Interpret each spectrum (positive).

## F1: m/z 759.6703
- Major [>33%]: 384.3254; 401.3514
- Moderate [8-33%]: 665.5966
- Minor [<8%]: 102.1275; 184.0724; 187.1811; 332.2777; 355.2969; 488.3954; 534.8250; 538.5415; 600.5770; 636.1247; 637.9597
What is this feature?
Candidate ion formulas, none certain: C44H92N2O5P+, score 0.08. Eluted at 31.5 min.

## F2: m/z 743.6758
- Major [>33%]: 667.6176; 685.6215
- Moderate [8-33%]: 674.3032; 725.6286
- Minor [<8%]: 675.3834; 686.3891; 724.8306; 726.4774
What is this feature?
Ion formula probably C49H88N2NaO+. A better scan would help confirm this. Estimated probability 0.80. Eluted at 31.9 min.
Fragment ions: 685.6215 = C47H82NaO+ (C2H6N2 lost)

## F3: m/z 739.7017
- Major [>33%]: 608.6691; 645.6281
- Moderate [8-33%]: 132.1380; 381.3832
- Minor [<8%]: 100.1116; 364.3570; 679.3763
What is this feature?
By mass alone: 132.1380 C7H18NO+, 100.1116 C6H14N+. Candidate ion formulas, none certain: C49H91N2O2+, score 0.46; C44H91N4O4+, score 0.10. Eluted at 31.0 min.

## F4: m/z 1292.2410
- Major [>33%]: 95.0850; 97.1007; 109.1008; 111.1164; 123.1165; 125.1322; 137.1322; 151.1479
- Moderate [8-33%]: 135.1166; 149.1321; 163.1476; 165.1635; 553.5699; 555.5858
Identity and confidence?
By mass alone: 165.1635 C12H21+, 163.1476 C12H19+, 151.1479 C11H19+, 149.1321 C11H17+, 137.1322 C10H17+, 135.1166 C10H15+, 125.1322 C9H17+, 123.1165 C9H15+, 111.1164 C8H15+, 109.1008 C8H13+, 97.1007 C7H13+, 95.0850 C7H11+. Eluted at 31.6 min.

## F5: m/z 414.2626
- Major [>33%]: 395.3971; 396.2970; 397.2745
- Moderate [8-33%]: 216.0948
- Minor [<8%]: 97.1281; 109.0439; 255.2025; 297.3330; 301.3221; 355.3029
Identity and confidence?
Ion formula probably C25H36NO4+. A better scan would help confirm this. Some main peaks are unassigned, so the spectrum may be mixed. Eluted at 31.7 min.

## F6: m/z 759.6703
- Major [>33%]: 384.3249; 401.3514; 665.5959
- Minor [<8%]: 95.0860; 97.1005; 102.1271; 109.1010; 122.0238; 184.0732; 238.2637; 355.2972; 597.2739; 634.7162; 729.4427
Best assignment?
By mass alone: 102.1271 C6H16N+, 97.1005 C7H13+. Candidate ion formulas, none certain: C44H92N2O5P+, score 0.15; C51H87N2O2+, score 0.14. Eluted at 31.0 min.

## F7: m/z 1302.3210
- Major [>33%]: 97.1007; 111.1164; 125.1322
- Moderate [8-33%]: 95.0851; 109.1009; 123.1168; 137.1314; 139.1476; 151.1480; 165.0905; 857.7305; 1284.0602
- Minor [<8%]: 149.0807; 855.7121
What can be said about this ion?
By mass alone: 151.1480 C11H19+, 139.1476 C10H19+, 137.1314 C10H17+, 125.1322 C9H17+, 123.1168 C9H15+, 111.1164 C8H15+, 109.1009 C8H13+, 97.1007 C7H13+, 95.0851 C7H11+. Eluted at 31.2 min.

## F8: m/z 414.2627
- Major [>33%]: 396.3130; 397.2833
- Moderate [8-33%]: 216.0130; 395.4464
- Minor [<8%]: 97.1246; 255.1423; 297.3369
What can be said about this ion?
Ion formula C25H36NO4+; adduct and structure open. A better scan would help confirm this. Some main peaks are unassigned, so the spectrum may be mixed. Eluted at 31.1 min.

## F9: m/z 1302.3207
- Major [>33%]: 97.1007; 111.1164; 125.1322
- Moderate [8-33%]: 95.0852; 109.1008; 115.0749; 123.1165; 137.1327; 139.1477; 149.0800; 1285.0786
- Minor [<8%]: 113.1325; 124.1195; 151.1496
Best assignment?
By mass alone: 139.1477 C10H19+, 137.1327 C10H17+, 125.1322 C9H17+, 123.1165 C9H15+, 115.0749 C6H11O2+, 113.1325 C8H17+, 111.1164 C8H15+, 109.1008 C8H13+, 97.1007 C7H13+, 95.0852 C7H11+. Eluted at 31.2 min.

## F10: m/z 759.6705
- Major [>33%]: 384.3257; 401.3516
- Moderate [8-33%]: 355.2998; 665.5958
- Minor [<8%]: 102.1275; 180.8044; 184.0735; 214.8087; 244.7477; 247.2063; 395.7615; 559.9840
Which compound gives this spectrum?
Candidate ion formulas, none certain: C44H92N2O5P+, score 0.17. Eluted at 31.8 min.

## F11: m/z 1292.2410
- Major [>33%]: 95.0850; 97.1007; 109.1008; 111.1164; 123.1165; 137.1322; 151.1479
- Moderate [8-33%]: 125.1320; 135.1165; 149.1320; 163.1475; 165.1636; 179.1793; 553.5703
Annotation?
By mass alone: 165.1636 C12H21+, 163.1475 C12H19+, 151.1479 C11H19+, 149.1320 C11H17+, 137.1322 C10H17+, 135.1165 C10H15+, 125.1320 C9H17+, 123.1165 C9H15+, 111.1164 C8H15+, 109.1008 C8H13+, 97.1007 C7H13+, 95.0850 C7H11+. Eluted at 31.6 min.

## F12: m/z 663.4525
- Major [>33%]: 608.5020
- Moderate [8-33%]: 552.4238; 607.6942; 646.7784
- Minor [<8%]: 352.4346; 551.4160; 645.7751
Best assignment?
Ion formula C42H64O4P+; adduct and structure open. A better scan would help confirm this. Some main peaks are unassigned, so the spectrum may be mixed. Eluted at 31.0 min.

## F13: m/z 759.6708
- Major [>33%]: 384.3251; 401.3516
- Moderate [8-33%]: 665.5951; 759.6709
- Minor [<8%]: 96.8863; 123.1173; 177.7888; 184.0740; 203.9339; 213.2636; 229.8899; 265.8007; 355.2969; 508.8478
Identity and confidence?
Candidate ion formulas, none certain: C44H92N2O5P+, score 0.16. Eluted at 31.7 min.

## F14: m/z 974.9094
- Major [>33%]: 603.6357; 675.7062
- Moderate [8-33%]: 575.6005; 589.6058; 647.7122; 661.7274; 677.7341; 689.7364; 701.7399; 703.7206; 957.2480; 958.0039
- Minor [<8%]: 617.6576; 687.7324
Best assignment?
Ion formula probably C62H120NO6+. Eluted at 31.0 min.

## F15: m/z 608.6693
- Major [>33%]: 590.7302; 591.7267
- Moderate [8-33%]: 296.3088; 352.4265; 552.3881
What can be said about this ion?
Reads as inorganic or metal-containing ion. A better scan would help confirm this. Estimated probability 0.78. Eluted at 31.4 min.

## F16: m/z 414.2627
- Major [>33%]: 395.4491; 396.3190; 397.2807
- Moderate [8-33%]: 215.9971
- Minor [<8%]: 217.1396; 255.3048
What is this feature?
Ion formula C25H36NO4+; adduct and structure open. A better scan would help confirm this. Some main peaks are unassigned, so the spectrum may be mixed. Eluted at 31.2 min.

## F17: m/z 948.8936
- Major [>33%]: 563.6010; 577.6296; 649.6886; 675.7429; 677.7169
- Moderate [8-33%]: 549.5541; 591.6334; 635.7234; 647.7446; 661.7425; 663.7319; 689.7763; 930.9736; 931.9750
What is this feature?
Ion formula probably C60H118NO6+. Eluted at 31.0 min.

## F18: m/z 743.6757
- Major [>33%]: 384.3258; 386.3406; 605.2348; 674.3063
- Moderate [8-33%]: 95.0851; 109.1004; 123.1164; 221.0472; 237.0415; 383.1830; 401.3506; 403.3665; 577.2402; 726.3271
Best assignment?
By mass alone: 123.1164 C9H15+, 109.1004 C8H13+, 95.0851 C7H11+. Eluted at 31.5 min.

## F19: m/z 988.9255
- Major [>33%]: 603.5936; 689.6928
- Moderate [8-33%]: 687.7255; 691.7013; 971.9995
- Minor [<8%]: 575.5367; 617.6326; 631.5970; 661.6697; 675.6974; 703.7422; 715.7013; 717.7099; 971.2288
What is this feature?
Ion formula probably C63H122NO6+. A better scan would help confirm this. Eluted at 31.5 min.

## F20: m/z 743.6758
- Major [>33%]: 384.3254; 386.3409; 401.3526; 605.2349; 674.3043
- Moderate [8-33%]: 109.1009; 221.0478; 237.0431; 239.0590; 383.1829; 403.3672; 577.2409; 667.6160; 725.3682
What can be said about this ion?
Ion formula probably C49H88N2NaO+. A better scan would help confirm this. Eluted at 31.9 min.

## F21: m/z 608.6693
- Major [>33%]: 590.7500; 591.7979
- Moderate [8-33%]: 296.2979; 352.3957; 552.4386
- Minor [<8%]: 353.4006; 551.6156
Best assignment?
Reads as inorganic or metal-containing ion. A better scan would help confirm this. Estimated probability 0.78. Eluted at 31.3 min.

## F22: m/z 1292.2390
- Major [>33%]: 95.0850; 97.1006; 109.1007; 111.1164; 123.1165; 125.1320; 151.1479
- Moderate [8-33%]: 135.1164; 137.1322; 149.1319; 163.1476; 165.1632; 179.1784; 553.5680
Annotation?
By mass alone: 165.1632 C12H21+, 163.1476 C12H19+, 151.1479 C11H19+, 149.1319 C11H17+, 137.1322 C10H17+, 135.1164 C10H15+, 125.1320 C9H17+, 123.1165 C9H15+, 111.1164 C8H15+, 109.1007 C8H13+, 97.1006 C7H13+, 95.0850 C7H11+. Eluted at 31.8 min.

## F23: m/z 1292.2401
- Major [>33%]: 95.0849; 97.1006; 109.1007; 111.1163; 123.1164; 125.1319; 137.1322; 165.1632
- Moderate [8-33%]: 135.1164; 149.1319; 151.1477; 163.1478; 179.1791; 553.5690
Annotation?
By mass alone: 165.1632 C12H21+, 163.1478 C12H19+, 151.1477 C11H19+, 149.1319 C11H17+, 137.1322 C10H17+, 135.1164 C10H15+, 125.1319 C9H17+, 123.1164 C9H15+, 111.1163 C8H15+, 109.1007 C8H13+, 97.1006 C7H13+, 95.0849 C7H11+. Eluted at 31.8 min.

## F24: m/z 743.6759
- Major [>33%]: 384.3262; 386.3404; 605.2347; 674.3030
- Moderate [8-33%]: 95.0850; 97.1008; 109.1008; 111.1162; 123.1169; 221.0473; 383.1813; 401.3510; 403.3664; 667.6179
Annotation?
By mass alone: 123.1169 C9H15+, 111.1162 C8H15+, 109.1008 C8H13+, 97.1008 C7H13+, 95.0850 C7H11+. Eluted at 31.4 min.

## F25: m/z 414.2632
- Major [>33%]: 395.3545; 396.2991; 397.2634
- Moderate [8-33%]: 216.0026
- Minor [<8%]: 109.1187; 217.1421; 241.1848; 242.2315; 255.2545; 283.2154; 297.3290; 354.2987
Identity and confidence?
Ion formula C25H36NO4+; adduct and structure open. A better scan would help confirm this. Eluted at 31.9 min.

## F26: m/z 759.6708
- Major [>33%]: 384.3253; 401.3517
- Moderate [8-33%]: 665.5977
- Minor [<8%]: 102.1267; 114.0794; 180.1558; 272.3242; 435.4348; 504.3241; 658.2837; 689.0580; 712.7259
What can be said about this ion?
Candidate ion formulas, none certain: C51H87N2O2+, score 0.15. Eluted at 31.3 min.

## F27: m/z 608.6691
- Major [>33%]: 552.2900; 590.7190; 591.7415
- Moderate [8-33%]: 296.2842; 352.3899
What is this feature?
Reads as inorganic or metal-containing ion. A better scan would help confirm this. Estimated probability 0.78. Eluted at 31.9 min.

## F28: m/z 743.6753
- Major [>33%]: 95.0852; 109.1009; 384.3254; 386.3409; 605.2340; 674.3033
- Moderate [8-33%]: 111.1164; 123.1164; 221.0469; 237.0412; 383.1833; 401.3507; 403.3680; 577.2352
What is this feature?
Ion formula probably C49H88N2NaO+. A better scan would help confirm this. Estimated probability 0.83. Eluted at 31.2 min.
Fragment ions: 95.0852 = C7H11+; 109.1009 = C8H13+; 111.1164 = C8H15+; 123.1164 = C9H15+; 384.3254 = C26H42NO+; 386.3409 = C26H44NO+; 403.3680 = C26H47N2O+

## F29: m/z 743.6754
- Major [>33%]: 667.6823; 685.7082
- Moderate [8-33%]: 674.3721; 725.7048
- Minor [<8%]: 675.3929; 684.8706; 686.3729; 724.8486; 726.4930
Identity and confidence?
Ion formula probably C49H88N2NaO+. A better scan would help confirm this. Eluted at 31.0 min.

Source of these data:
Source given for the study: soil microbial community
Mass spectrometer: LTQ Orbitrap Velos Pro
Treatment: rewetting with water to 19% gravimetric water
Time: 10 min after wet-up
Method: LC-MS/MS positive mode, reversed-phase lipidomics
Material: arid grassland soil
Data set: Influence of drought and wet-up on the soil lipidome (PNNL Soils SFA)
Keywords: soil lipidomics, drought, wet-up
Accession: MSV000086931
